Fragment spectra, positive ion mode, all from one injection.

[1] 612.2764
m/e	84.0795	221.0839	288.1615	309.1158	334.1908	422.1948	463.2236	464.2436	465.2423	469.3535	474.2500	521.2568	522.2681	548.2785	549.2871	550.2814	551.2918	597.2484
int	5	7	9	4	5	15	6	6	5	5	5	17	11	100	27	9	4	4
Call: Tentative composition C24H43N7NaO8S+. Eluted at 1.5 min.
Peak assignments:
m/z 84.0795 C5H10N+

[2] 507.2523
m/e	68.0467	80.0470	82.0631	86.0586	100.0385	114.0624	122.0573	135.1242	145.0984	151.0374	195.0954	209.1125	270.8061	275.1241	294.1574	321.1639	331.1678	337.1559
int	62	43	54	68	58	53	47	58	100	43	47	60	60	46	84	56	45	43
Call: Fragments with one fitting formula: 86.0586 C4H8NO+. Eluted at 1.9 min.

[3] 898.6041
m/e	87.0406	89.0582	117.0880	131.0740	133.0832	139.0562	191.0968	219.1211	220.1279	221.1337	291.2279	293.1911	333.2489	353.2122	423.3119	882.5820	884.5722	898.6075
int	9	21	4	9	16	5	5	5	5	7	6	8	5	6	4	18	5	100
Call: Fragments with one fitting formula: 89.0582 C4H9O2+. Eluted at 2.5 min.

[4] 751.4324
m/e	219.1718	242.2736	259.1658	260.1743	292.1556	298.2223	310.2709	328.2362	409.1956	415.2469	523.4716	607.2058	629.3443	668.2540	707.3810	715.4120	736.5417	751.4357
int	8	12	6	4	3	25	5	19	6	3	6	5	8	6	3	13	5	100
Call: Neutral losses: 2 H2O to 715.4120. Eluted at 2.8 min.

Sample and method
Organism: Antarctic bacteria
Mass spectrometer: Agilent QTOF
Preparation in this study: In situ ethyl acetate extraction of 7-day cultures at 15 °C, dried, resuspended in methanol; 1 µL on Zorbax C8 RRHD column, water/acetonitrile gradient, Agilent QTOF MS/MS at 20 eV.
This injection: treatment: sodium nitroprusside (SNP)
Study: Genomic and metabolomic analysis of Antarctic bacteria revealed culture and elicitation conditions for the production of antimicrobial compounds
Keywords: Metabolome, Antarctic, Bacteria
